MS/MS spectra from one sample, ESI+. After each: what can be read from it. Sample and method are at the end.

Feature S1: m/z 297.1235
(79.054, 2); (105.070, 100) C8H9+; (106.073, 10); (132.081, 10) C9H10N+; (138.055, 4); (166.050, 11) C8H8NO3+; (232.928, 3); (252.102, 3); (269.128, 8) C16H17N2O2+ loss of CO; (297.123, 60) C17H17N2O3+ (precursor)
Result: Best ion formula, uncertain: C17H17N2O3+. Confidence 0.83. tR 205 s.
Structure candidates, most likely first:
- CCc1cc(=O)oc2nc(CCc3ccccc3)[nH]c(=O)c12 as [M+H]+ 0.05
- COc1cc2c(cc1O)N=CC1CC3C=CC=CC3N1C2=O as [M+H]+ 0.04
- O=C(O)C1=CC(=CC=NCCc2ccccc2)CC(C(=O)O)N1 as [M+H-H2O]+ 0.04
- none of these 0.87

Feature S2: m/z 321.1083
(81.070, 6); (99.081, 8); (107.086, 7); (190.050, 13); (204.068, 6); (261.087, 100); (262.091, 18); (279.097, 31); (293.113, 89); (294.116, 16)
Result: Precursor loses CO to 293.113, C2H2O to 279.097, C2H4O2 to 261.087. Ranked ion formulas (unconfirmed): C15H17N2O6+, score 0.54. If right, neutral C15H16N2O6, [M+H]+. If C15H17N2O6+: fragments: 293.113 C14H17N2O5+, 279.097 C13H15N2O5+, 261.087 C13H13N2O4+, 190.050 C10H8NO3+, 107.086 C8H11+, 99.081 C6H11O+, 81.070 C6H9+. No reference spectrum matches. tR 205 s.

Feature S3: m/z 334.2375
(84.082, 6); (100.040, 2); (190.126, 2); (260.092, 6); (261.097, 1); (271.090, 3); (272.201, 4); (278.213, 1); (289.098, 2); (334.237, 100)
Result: Ion C20H32NO3+, likely [M+H]+ of C20H31NO3; structure open. tR 206 s.

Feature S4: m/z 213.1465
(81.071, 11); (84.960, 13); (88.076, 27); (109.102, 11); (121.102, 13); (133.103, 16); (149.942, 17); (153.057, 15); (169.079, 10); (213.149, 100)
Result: Formula: undetermined. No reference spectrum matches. tR 206 s.

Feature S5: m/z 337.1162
(147.044, 16) C9H7O2+; (160.037, 17) C7H7NNaO2+; (172.074, 27) C9H11NNaO+; (188.032, 20) C8H7NNaO3+; (221.117, 8) C13H17O3+; (264.099, 24) C15H15NNaO2+ loss of C2H3NO2; (265.108, 6); (319.105, 100) C17H16N2NaO3+ loss of H2O; (320.109, 28); (337.116, 35) C17H18N2NaO4+ (precursor)
Result: Ion C17H18N2NaO4+, likely [M+Na]+ of C17H18N2O4; structure open. Confidence 0.76. tR 207 s.

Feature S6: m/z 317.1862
(84.961, 3); (105.071, 3) C8H9+; (132.068, 19) C8H8N2+•; (133.077, 17) C8H9N2+; (145.076, 6) C9H9N2+; (188.035, 3) C10H6NO3+; (276.157, 10); (285.159, 22) C17H21N2O2+ loss of CH4O; (286.168, 4) C17H22N2O2+•; (317.186, 100) C18H25N2O3+ (precursor)
Result: Best ion formula, uncertain: C18H25N2O3+. Likely class: Quinolines and derivatives. Confidence 0.72. tR 207 s.

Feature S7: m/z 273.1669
(121.101, 100) C9H13+; (145.101, 61) C11H13+; (163.112, 75) C11H15O+; (173.096, 50) C12H13O+; (191.106, 73) C12H15O2+ loss of C2H10O3; (210.951, 50); (227.128, 62) C12H19O4+ loss of C2H6O; (232.928, 77); (250.938, 65); (259.154, 61) C13H23O5+ loss of CH2
Result: Ion C14H25O5+, likely [M+H]+ of C14H24O5; structure open. Confidence 0.79. tR 209 s.

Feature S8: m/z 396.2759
(112.077, 12) C6H10NO+; (140.070, 10) C7H10NO2+; (196.136, 11); (210.152, 11); (244.158, 15); (254.175, 66) C14H24NO3+; (255.183, 13); (259.105, 27); (380.256, 13) C22H36O5+•; (396.275, 100) C22H38NO5+ (precursor)
Result: Best ion formula, uncertain: C22H38NO5+. Confidence 0.75. tR 209 s.
Structure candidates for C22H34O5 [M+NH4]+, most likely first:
- Pleuromutilin, C=CC1(C)CC(OC(=O)CO)C2(C)C(C)CCC3(CCC(=O)C32)C(C)C1O 0.10
- none of these 0.90

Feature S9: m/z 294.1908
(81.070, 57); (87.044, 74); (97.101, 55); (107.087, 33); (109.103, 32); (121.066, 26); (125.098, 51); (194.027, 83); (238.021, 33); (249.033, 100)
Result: Low-mass fragments fit 97.101 C7H13+, 87.044 C4H7O2+, 81.070 C6H9+. Formula: undetermined. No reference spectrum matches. tR 209 s.

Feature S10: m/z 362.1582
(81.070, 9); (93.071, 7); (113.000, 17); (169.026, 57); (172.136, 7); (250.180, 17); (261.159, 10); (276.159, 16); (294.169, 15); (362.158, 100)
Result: Precursor loses C3H2O3 to 276.159. Low-mass fragments fit 93.071 C7H9+, 81.070 C6H9+. Formula: undetermined. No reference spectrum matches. tR 209 s.

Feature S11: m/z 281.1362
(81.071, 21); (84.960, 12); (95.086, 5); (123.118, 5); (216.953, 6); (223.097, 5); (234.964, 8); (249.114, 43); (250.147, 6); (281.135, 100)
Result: Ion formula C13H22NaO5+; adduct and structure open. A better scan would help confirm this. tR 210 s.

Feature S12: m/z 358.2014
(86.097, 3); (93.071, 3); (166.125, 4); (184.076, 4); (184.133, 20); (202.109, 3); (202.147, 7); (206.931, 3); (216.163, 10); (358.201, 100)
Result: Low-mass fragments fit 93.071 C7H9+, 86.097 C5H12N+. Formula: undetermined. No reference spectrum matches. tR 211 s.

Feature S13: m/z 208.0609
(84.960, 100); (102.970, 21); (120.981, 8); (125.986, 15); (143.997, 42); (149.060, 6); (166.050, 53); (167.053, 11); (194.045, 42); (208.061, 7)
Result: Probably not a sample metabolite as such: calcium adduct ion, CaC4H14N3O4+. Confidence 0.65. tR 211 s.

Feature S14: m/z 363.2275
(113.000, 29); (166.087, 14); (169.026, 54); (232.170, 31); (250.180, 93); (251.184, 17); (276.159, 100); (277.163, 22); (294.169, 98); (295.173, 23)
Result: Formula: undetermined. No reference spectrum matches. tR 211 s.

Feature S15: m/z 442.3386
(81.071, 14) C6H9+; (89.108, 7); (117.091, 100) C6H13O2+; (133.065, 22) C9H9O+; (136.062, 29); (140.069, 7); (159.042, 22); (175.133, 38) C9H19O3+; (232.930, 9); (233.178, 15) C15H23NO+•
Result: Tentatively PPG (7), CC(O)COC(C)COC(C)COC(C)COC(C)COC(C)COC(C)CO or a related isomer (C21H44O8, [M+NH4]+). This ion alone may not settle the call. Confidence 0.56. tR 212 s.

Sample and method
Organism or sample type: Zea mays
MS platform: Q-Exactive
Preparation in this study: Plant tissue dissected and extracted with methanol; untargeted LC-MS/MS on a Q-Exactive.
Treatment: untreated control
Extract: methanol
Material: corn plant tissue
Data set: Corn-Bacillus Interaction V
MassIVE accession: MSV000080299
